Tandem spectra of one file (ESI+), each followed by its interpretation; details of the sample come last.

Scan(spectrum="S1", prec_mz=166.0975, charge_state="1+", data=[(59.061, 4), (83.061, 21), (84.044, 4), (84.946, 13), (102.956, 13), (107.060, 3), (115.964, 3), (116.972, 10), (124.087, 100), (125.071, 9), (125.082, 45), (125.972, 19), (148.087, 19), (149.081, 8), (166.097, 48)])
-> Ion C8H12N3O+, likely [M+H]+ of C8H11N3O; structure open. tR 11.7 min.
Chance of each structure for C8H11N3O [M+H]+: N-(2,5-dimethylpyrimidin-4-yl)acetamide, CC(=O)Nc1nc(C)ncc1C (in silico) 9%; CC(=O)Nc1cnc(C)nc1C (in silico) 4%; CC(=O)Nc1nc(C)cnc1C (in silico) 4%; something else 83%
Fragment ions: m/z 83.061 C4H7N2+ (C4H5NO lost); m/z 124.087 C6H10N3+ (C2H2O lost); m/z 125.071 C6H9N2O+ (C2H3N lost); m/z 148.087 C8H10N3+ (H2O lost); m/z 166.097 C8H12N3O+ (precursor)

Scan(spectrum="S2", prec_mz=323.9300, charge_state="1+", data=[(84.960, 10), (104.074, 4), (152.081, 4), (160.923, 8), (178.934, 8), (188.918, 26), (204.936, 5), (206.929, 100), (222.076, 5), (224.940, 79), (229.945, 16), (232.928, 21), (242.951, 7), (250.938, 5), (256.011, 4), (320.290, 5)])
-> Reads as inorganic or metal-containing ion. tR 12.0 min.

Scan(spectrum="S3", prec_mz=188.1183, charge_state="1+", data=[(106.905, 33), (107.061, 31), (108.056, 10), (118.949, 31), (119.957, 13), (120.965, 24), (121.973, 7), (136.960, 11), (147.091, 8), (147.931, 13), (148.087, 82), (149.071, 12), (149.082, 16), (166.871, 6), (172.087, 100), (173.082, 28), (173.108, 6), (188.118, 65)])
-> Tentative composition C11H14N3+. The call may need more than this one scan. tR 10.6 min.
Fragment ions: m/z 107.061 C6H7N2+ (C5H7N lost); m/z 108.056 C5H6N3+ (C6H8 lost); m/z 147.091 C9H11N2+ (C2H3N lost); m/z 148.087 C8H10N3+ (C3H4 lost); m/z 172.087 C10H10N3+ (CH4 lost); m/z 188.118 C11H14N3+ (precursor)

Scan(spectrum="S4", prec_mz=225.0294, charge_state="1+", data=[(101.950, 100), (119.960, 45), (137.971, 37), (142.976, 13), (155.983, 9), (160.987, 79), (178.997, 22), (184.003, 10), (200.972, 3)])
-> Reads as inorganic or metal-containing ion. tR 12.0 min.

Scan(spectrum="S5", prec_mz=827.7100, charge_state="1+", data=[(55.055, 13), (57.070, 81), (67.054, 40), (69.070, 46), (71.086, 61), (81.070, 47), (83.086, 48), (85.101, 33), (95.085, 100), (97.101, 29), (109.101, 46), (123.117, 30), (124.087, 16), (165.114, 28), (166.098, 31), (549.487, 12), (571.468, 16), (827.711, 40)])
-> Ion C51H96NaO6+, likely [M+Na]+ of C51H96O6; structure open. tR 10.8 min.
Fragment ions: m/z 55.055 C4H7+; m/z 57.070 C4H9+; m/z 67.054 C5H7+; m/z 69.070 C5H9+; m/z 71.086 C5H11+; m/z 81.070 C6H9+; m/z 83.086 C6H11+; m/z 85.101 C6H13+; m/z 95.085 C7H11+; m/z 97.101 C7H13+; m/z 109.101 C8H13+; m/z 123.117 C9H15+; m/z 165.114 C7H17O4+; m/z 571.468 C35H64NaO4+; m/z 827.711 C51H96NaO6+ (precursor)

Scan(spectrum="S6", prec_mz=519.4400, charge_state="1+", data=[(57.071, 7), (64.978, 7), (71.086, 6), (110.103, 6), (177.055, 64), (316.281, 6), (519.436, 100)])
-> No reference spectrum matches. No formula scored well. Low-mass fragments fit 71.086 C5H11+, 57.071 C4H9+. tR 10.5 min.

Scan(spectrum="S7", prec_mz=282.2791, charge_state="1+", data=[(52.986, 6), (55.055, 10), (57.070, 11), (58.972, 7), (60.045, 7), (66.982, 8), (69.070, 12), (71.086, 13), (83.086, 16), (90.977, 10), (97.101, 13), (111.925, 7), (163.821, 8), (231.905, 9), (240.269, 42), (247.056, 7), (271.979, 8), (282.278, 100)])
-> Ion C18H36NO+, likely [M+H]+ of C18H35NO; structure open. tR 10.5 min.
Fragment ions: m/z 55.055 C4H7+; m/z 57.070 C4H9+; m/z 60.045 C2H6NO+; m/z 69.070 C5H9+; m/z 71.086 C5H11+; m/z 83.086 C6H11+; m/z 97.101 C7H13+; m/z 240.269 C16H34N+ (C2H2O lost); m/z 282.278 C18H36NO+ (precursor)

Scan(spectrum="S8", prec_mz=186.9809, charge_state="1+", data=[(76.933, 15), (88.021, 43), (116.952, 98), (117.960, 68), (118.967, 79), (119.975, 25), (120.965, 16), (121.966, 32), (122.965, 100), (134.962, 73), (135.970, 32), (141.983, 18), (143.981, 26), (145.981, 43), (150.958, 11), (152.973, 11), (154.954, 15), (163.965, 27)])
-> Reads as inorganic or metal-containing ion. tR 10.7 min.

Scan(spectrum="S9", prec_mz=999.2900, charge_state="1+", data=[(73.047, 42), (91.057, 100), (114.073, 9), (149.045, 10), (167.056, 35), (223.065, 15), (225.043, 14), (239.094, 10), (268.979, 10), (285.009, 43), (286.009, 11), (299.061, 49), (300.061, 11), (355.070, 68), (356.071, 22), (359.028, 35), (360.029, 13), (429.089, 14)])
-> Reads as siloxane background ion. tR 11.1 min.

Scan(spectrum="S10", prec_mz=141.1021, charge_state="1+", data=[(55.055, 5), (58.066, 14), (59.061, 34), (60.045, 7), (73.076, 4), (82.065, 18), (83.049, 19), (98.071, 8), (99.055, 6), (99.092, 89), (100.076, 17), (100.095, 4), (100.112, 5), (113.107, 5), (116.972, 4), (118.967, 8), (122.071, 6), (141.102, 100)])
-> Ion C7H13N2O+, likely [M+H]+ of C7H12N2O; structure open. tR 11.8 min.
Fragment ions: m/z 55.055 C4H7+ (C3H6N2O lost); m/z 58.066 C3H8N+ (C4H5NO lost); m/z 59.061 C2H7N2+ (C5H6O lost); m/z 60.045 C2H6NO+ (C5H7N lost); m/z 82.065 C5H8N+ (C2H5NO lost); m/z 83.049 C5H7O+ (C2H6N2 lost); m/z 99.055 C4H7N2O+ (C3H6 lost); m/z 99.092 C5H11N2+ (C2H2O lost); m/z 100.076 C5H10NO+ (C2H3N lost); m/z 113.107 C6H13N2+ (CO lost); m/z 141.102 C7H13N2O+ (precursor)

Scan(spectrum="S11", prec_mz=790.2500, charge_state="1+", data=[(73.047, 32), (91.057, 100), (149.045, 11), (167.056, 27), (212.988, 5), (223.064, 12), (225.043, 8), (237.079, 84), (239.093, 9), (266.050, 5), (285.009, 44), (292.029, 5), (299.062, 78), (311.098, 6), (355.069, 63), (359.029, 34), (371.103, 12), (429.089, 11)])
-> Reads as siloxane background ion. tR 10.4 min.

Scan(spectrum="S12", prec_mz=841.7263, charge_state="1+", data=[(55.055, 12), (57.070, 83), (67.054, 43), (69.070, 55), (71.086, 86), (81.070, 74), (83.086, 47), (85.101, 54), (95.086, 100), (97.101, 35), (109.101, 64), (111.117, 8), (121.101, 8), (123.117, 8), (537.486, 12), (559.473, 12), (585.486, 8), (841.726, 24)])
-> Tentative composition C52H98NaO6+. tR 11.5 min.
Fragment ions: m/z 55.055 C4H7+; m/z 57.070 C4H9+; m/z 67.054 C5H7+; m/z 69.070 C5H9+; m/z 71.086 C5H11+; m/z 81.070 C6H9+; m/z 83.086 C6H11+; m/z 85.101 C6H13+; m/z 95.086 C7H11+; m/z 97.101 C7H13+; m/z 109.101 C8H13+; m/z 111.117 C8H15+; m/z 121.101 C9H13+; m/z 123.117 C9H15+; m/z 585.486 C36H66NaO4+; m/z 841.726 C52H98NaO6+ (precursor)

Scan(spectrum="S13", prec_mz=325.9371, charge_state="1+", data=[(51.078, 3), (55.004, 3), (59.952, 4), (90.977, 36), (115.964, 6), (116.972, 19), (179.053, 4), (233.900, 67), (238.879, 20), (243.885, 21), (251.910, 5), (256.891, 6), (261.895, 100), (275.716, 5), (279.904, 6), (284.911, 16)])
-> Reads as inorganic or metal-containing ion. tR 11.5 min.

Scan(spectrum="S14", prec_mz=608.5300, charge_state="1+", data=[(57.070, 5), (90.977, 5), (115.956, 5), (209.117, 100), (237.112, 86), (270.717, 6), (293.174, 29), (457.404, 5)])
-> Tentative composition C37H70NO5+. tR 10.5 min.
Fragment ions: m/z 57.070 C4H9+; m/z 209.117 C12H17O3+; m/z 237.112 C13H17O4+; m/z 293.174 C17H25O4+

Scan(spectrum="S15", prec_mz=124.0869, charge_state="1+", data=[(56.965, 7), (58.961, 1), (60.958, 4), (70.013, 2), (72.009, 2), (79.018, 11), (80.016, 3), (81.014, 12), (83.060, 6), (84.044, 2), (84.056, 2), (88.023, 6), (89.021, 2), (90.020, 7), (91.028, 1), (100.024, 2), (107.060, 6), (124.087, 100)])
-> Tentative composition C6H10N3+. tR 11.9 min.

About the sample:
Mass spectrometer: Q Exactive
Study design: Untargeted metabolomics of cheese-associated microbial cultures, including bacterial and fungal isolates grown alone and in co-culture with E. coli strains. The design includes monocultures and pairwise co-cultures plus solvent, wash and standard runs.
Method: C18 RP-UHPLC positive, Q Exactive
Run type: blank
Dataset: cheese cultures - Jan 2018
Keywords: cheese, bacteria, fungi, untargeted
